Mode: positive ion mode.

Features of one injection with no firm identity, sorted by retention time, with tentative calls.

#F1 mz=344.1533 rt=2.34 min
Large: 270.081 [C12H16NO4S+ loss of C4H10O] 224.073 152.053 [C8H10NS+] 271.083
Small: 139.021 [C7H7OS+] 180.046 149.084 [C9H11NO+•] 181.055 147.068 148.075 [C9H10NO+] 146.060 [C9H8NO+] 206.060 272.079 108.082
-> Best ion formula, uncertain: C16H26NO5S+.

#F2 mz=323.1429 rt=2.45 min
Large: 178.032 [C9H8NOS+] 267.079 [C12H15N2O3S+ loss of C4H8]
Small: 224.038 [C10H10NO3S+ loss of C6H13N] 204.049 [C11H10NOS+] 307.179 179.036 124.075 [C7H10NO+] 172.075 206.062 160.074 253.134 [C16H17N2O+ loss of H6O2S] 147.069 180.026 184.074
-> C16H23N2O3S+; most likely C16H22N2O3S as [M+H]+. No structure assigned.

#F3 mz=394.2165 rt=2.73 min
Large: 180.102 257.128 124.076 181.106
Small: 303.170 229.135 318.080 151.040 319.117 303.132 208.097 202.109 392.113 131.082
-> Small ions: 124.076 C7H10NO+. Tentative formulas, best first: C20H32N3O3S+ (57% of fragment height). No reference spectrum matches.

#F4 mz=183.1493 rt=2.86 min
Large: 72.081 [C4H10N+] 97.969
Small: 116.972 128.938 73.082 118.941
-> Best ion formula, uncertain: C10H19N2O+.

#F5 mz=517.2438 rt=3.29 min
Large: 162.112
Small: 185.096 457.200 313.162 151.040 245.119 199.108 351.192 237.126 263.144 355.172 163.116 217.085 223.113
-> The ion is C28H37O9+. A better scan would help confirm this. Some main peaks are unassigned, so the spectrum may be mixed.

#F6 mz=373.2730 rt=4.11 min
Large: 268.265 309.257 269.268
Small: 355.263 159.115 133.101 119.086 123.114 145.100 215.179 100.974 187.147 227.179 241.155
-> Best ion formula, uncertain: C24H37O3+. Some main peaks are unassigned, so the spectrum may be mixed.

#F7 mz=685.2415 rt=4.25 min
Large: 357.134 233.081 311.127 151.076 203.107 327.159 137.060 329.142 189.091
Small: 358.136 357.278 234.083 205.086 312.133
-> Small ions: 137.060 C8H9O2+. Tentative formulas, best first: C25H41N4O18+ (96% of fragment height). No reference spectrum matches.

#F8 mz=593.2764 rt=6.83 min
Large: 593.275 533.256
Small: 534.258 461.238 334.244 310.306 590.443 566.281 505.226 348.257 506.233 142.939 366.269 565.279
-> Best ion formula, uncertain: C35H37N4O5+.
